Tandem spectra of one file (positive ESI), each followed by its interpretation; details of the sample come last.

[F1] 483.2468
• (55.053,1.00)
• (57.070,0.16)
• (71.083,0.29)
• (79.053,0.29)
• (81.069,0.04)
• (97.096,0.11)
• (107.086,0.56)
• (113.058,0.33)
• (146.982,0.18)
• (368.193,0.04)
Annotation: Tentative composition C23H41NaO7P+. This ion alone may not settle the call. tR 529 s.
Peak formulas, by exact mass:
- 146.982 C2H5NaO4P+
- 113.058 C4H10NaO2+
- 107.086 C8H11+
- 81.069 C6H9+
- 57.070 C4H9+

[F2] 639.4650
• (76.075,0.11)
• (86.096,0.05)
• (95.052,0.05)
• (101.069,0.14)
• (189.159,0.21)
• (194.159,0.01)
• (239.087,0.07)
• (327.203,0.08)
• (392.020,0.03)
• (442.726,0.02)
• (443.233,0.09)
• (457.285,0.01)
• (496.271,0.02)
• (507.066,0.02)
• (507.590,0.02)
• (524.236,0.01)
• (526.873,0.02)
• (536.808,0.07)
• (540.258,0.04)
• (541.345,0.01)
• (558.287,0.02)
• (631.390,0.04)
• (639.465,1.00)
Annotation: By mass alone: 86.096 C5H12N+, 76.075 C3H10NO+. Commonly read as 86.096 (leucine or isoleucine immonium), though other structures fit. No formula scored well. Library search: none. tR 529 s.

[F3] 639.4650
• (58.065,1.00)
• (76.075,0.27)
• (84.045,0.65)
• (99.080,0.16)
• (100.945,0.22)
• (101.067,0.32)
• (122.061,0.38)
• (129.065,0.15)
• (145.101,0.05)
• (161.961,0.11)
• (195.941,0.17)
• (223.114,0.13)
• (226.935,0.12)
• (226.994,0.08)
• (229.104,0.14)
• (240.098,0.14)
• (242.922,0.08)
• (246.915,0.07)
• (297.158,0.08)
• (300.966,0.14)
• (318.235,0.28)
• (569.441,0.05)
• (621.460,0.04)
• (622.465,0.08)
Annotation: By mass alone: 129.065 C5H9N2O2+, 122.061 C7H8NO+, 84.045 C4H6NO+, 76.075 C3H10NO+, 58.065 C3H8N+. Commonly read as 84.045 (glutamate or glutamine fragment), though other structures fit. No formula scored well. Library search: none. tR 529 s.

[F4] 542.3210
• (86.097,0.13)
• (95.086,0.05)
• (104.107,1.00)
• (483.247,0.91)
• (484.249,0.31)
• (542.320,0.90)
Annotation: Ion C26H50NNaO7P+, likely [M+Na]+ of C26H50NO7P; structure open. Likely class: Glycerophospholipids. tR 531 s.
Peak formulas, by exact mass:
- 542.320 C26H50NNaO7P+ precursor
- 483.247 C23H41NaO7P+ (C3H9N lost)
- 104.107 C5H14NO+
- 95.086 C7H11+
- 86.097 C5H12N+

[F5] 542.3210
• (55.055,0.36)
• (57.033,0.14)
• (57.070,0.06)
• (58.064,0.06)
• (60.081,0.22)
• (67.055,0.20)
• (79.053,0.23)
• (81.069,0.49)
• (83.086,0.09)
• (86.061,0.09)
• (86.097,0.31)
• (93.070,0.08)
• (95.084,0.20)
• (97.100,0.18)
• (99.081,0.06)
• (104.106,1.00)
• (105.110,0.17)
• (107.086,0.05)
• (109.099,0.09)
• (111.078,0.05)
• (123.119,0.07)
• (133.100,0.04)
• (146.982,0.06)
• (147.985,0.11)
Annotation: Tentatively the lipid LPC 18:2 (C26H50NO7P, [M+Na]+). tR 531 s.
Peak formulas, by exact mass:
- 146.982 C2H5NaO4P+
- 133.100 C10H13+
- 111.078 C5H12NaO+
- 107.086 C8H11+
- 104.106 C5H14NO+
- 99.081 C6H11O+
- 93.070 C7H9+
- 86.097 C5H12N+
- 86.061 C4H8NO+
- 83.086 C6H11+
- 81.069 C6H9+
- 67.055 C5H7+
- 60.081 C3H10N+
- 58.064 C3H8N+
- 57.070 C4H9+
- 57.033 C3H5O+
- 55.055 C4H7+

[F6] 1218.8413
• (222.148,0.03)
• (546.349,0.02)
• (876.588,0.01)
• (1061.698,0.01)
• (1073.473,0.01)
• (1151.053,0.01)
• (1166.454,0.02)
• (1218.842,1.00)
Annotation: Ion C62H112N11O13+, likely [M+H]+ of C62H111N11O13; structure open. tR 531 s.

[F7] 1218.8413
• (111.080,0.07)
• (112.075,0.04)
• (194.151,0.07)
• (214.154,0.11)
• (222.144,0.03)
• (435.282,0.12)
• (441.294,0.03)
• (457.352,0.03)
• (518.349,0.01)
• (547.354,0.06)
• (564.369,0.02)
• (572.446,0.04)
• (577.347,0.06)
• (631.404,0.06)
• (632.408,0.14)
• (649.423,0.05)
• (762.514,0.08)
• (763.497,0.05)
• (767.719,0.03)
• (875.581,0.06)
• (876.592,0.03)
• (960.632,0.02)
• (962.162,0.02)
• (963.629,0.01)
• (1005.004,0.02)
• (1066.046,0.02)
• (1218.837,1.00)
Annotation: Ion formula C62H112N11O13+; adduct and structure open. Likely class: Peptidomimetics. tR 531 s.
Peak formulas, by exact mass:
- 1218.837 C62H112N11O13+ precursor
- 222.144 C8H20N3O4+
- 194.151 C7H20N3O3+
- 112.075 C6H10NO+
- 111.080 C7H11O+

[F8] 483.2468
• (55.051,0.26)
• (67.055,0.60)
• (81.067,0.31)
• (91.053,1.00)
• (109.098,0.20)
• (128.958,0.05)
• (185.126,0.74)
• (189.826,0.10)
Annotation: Tentative composition C23H41NaO7P+. This ion alone may not settle the call. tR 532 s.
Peak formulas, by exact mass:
- 91.053 C7H7+
- 67.055 C5H7+

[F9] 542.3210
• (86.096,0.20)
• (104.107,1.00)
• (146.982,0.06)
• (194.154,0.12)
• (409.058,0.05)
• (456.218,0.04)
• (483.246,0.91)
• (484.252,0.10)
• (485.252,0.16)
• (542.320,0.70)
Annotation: Ion C26H50NNaO7P+, likely [M+Na]+ of C26H50NO7P; structure open. Likely class: Glycerophospholipids. tR 533 s.
Peak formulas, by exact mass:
- 542.320 C26H50NNaO7P+ precursor
- 483.246 C23H41NaO7P+ (C3H9N lost)
- 194.154 C12H20NO+
- 146.982 C2H5NaO4P+
- 104.107 C5H14NO+
- 86.096 C5H12N+

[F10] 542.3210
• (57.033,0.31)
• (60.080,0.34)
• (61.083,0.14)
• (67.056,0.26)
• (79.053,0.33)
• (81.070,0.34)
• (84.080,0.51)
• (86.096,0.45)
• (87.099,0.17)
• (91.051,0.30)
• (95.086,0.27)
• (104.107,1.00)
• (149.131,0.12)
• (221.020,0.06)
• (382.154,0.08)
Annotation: Ion C26H50NNaO7P+, likely [M+Na]+ of C26H50NO7P; structure open. Likely class: Glycerophospholipids. This scan alone may not settle the call. tR 533 s.
Peak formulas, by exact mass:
- 104.107 C5H14NO+
- 95.086 C7H11+
- 86.096 C5H12N+
- 84.080 C5H10N+
- 81.070 C6H9+
- 60.080 C3H10N+
- 57.033 C3H5O+

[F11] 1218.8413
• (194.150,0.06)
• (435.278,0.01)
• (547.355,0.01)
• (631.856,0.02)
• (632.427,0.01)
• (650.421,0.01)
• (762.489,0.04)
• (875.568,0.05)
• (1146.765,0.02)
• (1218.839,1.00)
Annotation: Tentatively CC=CCC(C)C(O)C1C(=O)NC(CC)C(=O)N(C)CC(=O)N(C)C(CC(C)C)C(=O)NC(C(C)C)C(=O)N(C)C(CC(C)C)C(=O)NC(CO)C(=O)NC(C)C(=O)N(C)C(CC(C)C)C(=O)N(C)C(CC(C)C)C(=O)N(C)C(C(C)C)C(=O)N1C or a related isomer (C62H111N11O13, [M+H]+). Likely class: Peptidomimetics. tR 533 s.
Peak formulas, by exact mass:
- 1218.839 C62H112N11O13+ precursor
- 1146.765 C58H102N10O13+•
- 194.150 C7H20N3O3+
Chance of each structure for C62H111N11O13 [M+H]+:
- Leucinostatin A, CCC(=O)CC(O)CC(C)CC(NC(=O)C1CC(C)CN1C(=O)C=CC(C)CC)C(=O)NC(C(=O)NC(C)(C)C(=O)NC(CC(C)C)C(=O)NC(CC(C)C)C(=O)NC(C)(C)C(=O)NC(C)(C)C(=O)NCCC(=O)NC(C)CN(C)C)C(O)C(C)C: 30%
- Cyclosporin C, CC=CCC(C)C(O)C1C(=O)NC(C(C)O)C(=O)N(C)CC(=O)N(C)C(CC(C)C)C(=O)NC(C(C)C)C(=O)N(C)C(CC(C)C)C(=O)NC(C)C(=O)NC(C)C(=O)N(C)C(CC(C)C)C(=O)N(C)C(CC(C)C)C(=O)N(C)C(C(C)C)C(=O)N1C: 5%
- CC=CCC(C)C(O)C1C(=O)NC(CC)C(=O)N(C)CC(=O)N(C)C(CC(C)C)C(=O)NC(C(C)C)C(=O)N(C)C(CC(C)C)C(=O)NC(C)C(=O)NC(C)C(=O)N(C)C(CC(C)C)C(=O)N(C)C(CC(C)C)C(=O)N(C)C(O)(C(C)C)C(=O)N1C: 5%
- CC=CCC(C)C(O)C1C(=O)NC(CC)C(=O)N(C)CC(=O)N(C)C(CC(C)C)C(=O)NC(C(C)C)C(=O)N(C)C(CC(C)C)C(=O)NC(CO)C(=O)NC(C)C(=O)N(C)C(CC(C)C)C(=O)N(C)C(CC(C)C)C(=O)N(C)C(C(C)C)C(=O)N1C: 5%
- [8'-Hydroxy-MeBmt]1-CsA, CCC1NC(=O)C(C(O)C(C)CC=CCO)N(C)C(=O)C(C(C)C)N(C)C(=O)C(CC(C)C)N(C)C(=O)C(CC(C)C)N(C)C(=O)C(C)NC(=O)C(C)NC(=O)C(CC(C)C)N(C)C(=O)C(C(C)C)NC(=O)C(CC(C)C)N(C)C(=O)CN(C)C1=O: 4%
- none of these: 51%

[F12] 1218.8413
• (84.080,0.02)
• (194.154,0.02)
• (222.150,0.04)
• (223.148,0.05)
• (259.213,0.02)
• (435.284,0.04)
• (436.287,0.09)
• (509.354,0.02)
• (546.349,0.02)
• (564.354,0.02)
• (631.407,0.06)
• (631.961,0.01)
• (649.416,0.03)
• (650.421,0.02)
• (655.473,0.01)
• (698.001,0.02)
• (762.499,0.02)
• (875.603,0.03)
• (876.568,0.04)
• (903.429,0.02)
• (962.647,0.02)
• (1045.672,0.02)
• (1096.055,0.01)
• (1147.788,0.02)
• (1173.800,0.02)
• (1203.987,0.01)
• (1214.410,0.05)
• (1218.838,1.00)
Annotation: Likely Leucinostatin A, CCC(=O)CC(O)CC(C)CC(NC(=O)C1CC(C)CN1C(=O)C=CC(C)CC)C(=O)NC(C(=O)NC(C)(C)C(=O)NC(CC(C)C)C(=O)NC(CC(C)C)C(=O)NC(C)(C)C(=O)NC(C)(C)C(=O)NCCC(=O)NC(C)CN(C)C)C(O)C(C)C or a close isomer (C62H111N11O13, [M+H]+). Likely class: Peptidomimetics. tR 533 s.
Peak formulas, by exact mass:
- 1218.838 C62H112N11O13+ precursor
- 1173.800 C61H107N9O13+•
- 1045.672 C55H93N6O13+ (C7H19N5 lost)
- 436.287 C17H38N7O6+
- 259.213 C12H27N4O2+
- 223.148 C17H19+
- 222.150 C13H20NO2+
- 194.154 C12H20NO+
Chance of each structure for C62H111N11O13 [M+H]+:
- Leucinostatin A, CCC(=O)CC(O)CC(C)CC(NC(=O)C1CC(C)CN1C(=O)C=CC(C)CC)C(=O)NC(C(=O)NC(C)(C)C(=O)NC(CC(C)C)C(=O)NC(CC(C)C)C(=O)NC(C)(C)C(=O)NC(C)(C)C(=O)NCCC(=O)NC(C)CN(C)C)C(O)C(C)C: 83%
- none of these: 17%

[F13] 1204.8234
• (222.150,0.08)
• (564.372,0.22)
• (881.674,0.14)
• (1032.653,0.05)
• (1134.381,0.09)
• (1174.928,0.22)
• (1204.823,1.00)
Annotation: Tentative composition C61H110N11O13+. tR 533 s.

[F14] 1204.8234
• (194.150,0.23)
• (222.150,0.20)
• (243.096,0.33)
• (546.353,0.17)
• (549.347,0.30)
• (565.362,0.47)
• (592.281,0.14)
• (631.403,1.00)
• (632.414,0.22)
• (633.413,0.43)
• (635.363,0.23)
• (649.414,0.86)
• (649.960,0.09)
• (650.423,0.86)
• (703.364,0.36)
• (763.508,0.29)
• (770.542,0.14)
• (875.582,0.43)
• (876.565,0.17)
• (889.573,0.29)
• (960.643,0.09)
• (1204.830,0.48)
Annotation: Ion formula C61H110N11O13+; adduct and structure open. Some main peaks are unassigned, so the spectrum may be mixed. tR 534 s.

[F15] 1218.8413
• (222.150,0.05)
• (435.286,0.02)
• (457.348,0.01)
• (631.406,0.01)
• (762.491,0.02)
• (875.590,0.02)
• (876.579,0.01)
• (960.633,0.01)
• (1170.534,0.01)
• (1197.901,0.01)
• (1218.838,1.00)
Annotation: Likely Leucinostatin A, CCC(=O)CC(O)CC(C)CC(NC(=O)C1CC(C)CN1C(=O)C=CC(C)CC)C(=O)NC(C(=O)NC(C)(C)C(=O)NC(CC(C)C)C(=O)NC(CC(C)C)C(=O)NC(C)(C)C(=O)NC(C)(C)C(=O)NCCC(=O)NC(C)CN(C)C)C(O)C(C)C or a close isomer (C62H111N11O13, [M+H]+). Likely class: Peptidomimetics. tR 534 s.
Peak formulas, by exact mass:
- 1218.838 C62H112N11O13+ precursor
- 222.150 C13H20NO2+
Chance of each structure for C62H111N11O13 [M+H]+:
- Leucinostatin A, CCC(=O)CC(O)CC(C)CC(NC(=O)C1CC(C)CN1C(=O)C=CC(C)CC)C(=O)NC(C(=O)NC(C)(C)C(=O)NC(CC(C)C)C(=O)NC(CC(C)C)C(=O)NC(C)(C)C(=O)NC(C)(C)C(=O)NCCC(=O)NC(C)CN(C)C)C(O)C(C)C: 84%
- CCC(=O)CC(CC(C)CC(NC(=O)C1CC(C)CN1C(=O)C=CC(C)CC)C(=O)NC(C(=O)NC(C)(C)C(=O)NC(CC(C)C)C(=O)NC(CC(C)C)C(=O)NC(C)(C)C(=O)NC(C)(C)C(=O)NCCC(=O)NC(C)CNC)C(O)C(C)C)OC: 6%
- none of these: 10%

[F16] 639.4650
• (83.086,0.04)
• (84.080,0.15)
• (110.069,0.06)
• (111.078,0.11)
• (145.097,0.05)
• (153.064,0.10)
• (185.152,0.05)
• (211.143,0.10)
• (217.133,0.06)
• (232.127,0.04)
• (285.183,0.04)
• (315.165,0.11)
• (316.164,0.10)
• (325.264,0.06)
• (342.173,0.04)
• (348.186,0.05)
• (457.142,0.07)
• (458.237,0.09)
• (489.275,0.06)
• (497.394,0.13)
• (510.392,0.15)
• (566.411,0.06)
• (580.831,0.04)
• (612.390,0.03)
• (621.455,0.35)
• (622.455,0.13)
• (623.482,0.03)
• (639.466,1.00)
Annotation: Mass differences fit H2O to 621.455. By mass alone: 145.097 C6H13N2O2+, 84.080 C5H10N+, 83.086 C6H11+. Commonly read as 84.080 (lysine or pipecolate immonium), though other structures fit. No formula scored well. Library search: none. tR 535 s.

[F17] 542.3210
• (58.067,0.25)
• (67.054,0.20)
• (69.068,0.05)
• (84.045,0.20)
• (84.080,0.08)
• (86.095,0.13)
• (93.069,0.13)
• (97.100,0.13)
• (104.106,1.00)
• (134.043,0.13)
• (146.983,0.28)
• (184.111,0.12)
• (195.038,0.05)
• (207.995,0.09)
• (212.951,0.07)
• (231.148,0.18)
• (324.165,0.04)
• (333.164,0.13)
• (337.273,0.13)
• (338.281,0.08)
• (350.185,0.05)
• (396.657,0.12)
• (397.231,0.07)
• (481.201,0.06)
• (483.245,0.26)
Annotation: Tentatively the lipid LPC 18:2 (C26H50NO7P, [M+Na]+). This ion alone may not settle the call. tR 535 s.
Peak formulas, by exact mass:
- 483.245 C23H41NaO7P+ (C3H9N lost)
- 350.185 C17H30NNaO3P+ (C9H20O4 lost)
- 195.038 C4H13NaO5P+
- 184.111 C13H14N+
- 146.983 C2H5NaO4P+
- 104.106 C5H14NO+
- 84.080 C5H10N+
- 84.045 C4H6NO+
- 67.054 C5H7+

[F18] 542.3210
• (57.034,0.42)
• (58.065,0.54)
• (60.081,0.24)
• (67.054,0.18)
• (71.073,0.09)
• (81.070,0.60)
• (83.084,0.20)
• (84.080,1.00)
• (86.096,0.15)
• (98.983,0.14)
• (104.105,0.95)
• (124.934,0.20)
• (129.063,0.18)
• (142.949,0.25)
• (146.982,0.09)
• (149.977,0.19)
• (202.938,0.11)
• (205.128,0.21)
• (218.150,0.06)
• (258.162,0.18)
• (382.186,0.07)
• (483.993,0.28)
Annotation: Tentatively the lipid LPC 18:2 (C26H50NO7P, [M+Na]+). This scan alone may not settle the call. tR 535 s.
Peak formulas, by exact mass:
- 146.982 C2H5NaO4P+
- 86.096 C5H12N+
- 84.080 C5H10N+
- 81.070 C6H9+
- 67.054 C5H7+
- 60.081 C3H10N+
- 58.065 C3H8N+
- 57.034 C3H5O+

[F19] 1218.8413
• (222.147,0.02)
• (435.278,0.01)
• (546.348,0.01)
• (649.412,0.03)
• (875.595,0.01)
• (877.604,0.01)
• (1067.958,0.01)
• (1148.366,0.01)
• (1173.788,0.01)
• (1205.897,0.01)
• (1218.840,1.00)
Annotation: Ion formula C62H112N11O13+; adduct and structure open. tR 537 s.

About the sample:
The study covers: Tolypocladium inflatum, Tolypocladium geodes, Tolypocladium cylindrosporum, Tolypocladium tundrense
MS platform: 6545 Q-TOF LC/MS
Preparation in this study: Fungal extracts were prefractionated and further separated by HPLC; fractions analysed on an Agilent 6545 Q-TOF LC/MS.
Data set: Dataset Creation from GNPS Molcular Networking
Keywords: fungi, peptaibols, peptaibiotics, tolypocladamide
